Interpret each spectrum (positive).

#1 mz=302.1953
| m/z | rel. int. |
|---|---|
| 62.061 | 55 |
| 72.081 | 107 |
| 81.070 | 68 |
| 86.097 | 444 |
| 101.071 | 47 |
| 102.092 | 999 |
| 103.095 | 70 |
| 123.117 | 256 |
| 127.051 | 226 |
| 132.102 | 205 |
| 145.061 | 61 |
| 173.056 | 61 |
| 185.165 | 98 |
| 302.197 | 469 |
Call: Best ion formula, uncertain: C15H28NO5+. Retention time: 0.8 min.
Assigned peaks: 302.197 C15H28NO5+ precursor | 132.102 C6H14NO2+ | 123.117 C9H15+ | 102.092 C5H12NO+ | 86.097 C5H12N+ | 81.070 C6H9+ | 72.081 C4H10N+ | 62.061 C2H8NO+
Possible structures for C15H27NO5 [M+H]+ (probability): CC1(C)CC(OC(=O)CCC(=O)O)CC(C)(C)N1CCO: 0.17 | CCON1C(C)(C)CC(OC(=O)CCC(=O)O)CC1(C)C: 0.05 | other: 0.78

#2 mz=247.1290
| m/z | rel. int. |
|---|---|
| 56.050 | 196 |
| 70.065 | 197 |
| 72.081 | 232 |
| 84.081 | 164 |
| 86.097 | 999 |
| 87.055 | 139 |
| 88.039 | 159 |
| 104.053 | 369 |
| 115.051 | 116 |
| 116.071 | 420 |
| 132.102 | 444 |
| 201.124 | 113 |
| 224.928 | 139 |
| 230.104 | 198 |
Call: [M+H]+ of C10H18N2O5; a weak lead is Asp-Ile, CCC(C)C(NC(=O)C(N)CC(=O)O)C(=O)O or something close to it. Class: Carboxylic acids and derivatives. Retention time: 0.8 min.
Assigned peaks: 230.104 C10H16NO5+ (loss of NH3) | 201.124 C9H17N2O3+ (loss of CH2O2) | 132.102 C6H14NO2+ | 116.071 C5H10NO2+ | 115.051 C4H7N2O2+ | 88.039 C3H6NO2+ | 87.055 C3H7N2O+ | 86.097 C5H12N+ | 84.081 C5H10N+ | 72.081 C4H10N+ | 70.065 C4H8N+ | 56.050 C3H6N+
Possible structures for C10H18N2O5 [M+H]+ (probability): Asp-Ile, CCC(C)C(NC(=O)C(N)CC(=O)O)C(=O)O: 0.59 | aspartylleucine, CC(C)CC(NC(=O)C(N)CC(=O)O)C(=O)O: 0.11 | other: 0.30

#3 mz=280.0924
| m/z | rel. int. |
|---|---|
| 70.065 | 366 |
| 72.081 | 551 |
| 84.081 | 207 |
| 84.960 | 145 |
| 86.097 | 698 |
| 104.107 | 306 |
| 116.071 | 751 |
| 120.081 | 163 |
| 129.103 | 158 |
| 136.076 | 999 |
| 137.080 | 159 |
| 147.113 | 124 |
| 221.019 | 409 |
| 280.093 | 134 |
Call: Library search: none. Candidate ion formulas, none certain: C8H20NNaO6P+, score 0.47. Neutral losses: C3H9N to 221.019. Low-mass fragments fit 136.076 C8H10NO+, 129.103 C6H13N2O+, 120.081 C8H10N+, 116.071 C5H10NO2+, 86.097 C5H12N+, 84.081 C5H10N+, 72.081 C4H10N+, 70.065 C4H8N+. Retention time: 0.9 min.

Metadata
Sample origin: Mus musculus
MS platform: Q-Exactive
Sample: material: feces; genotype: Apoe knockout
Title: ApoEKO IHC mousegut
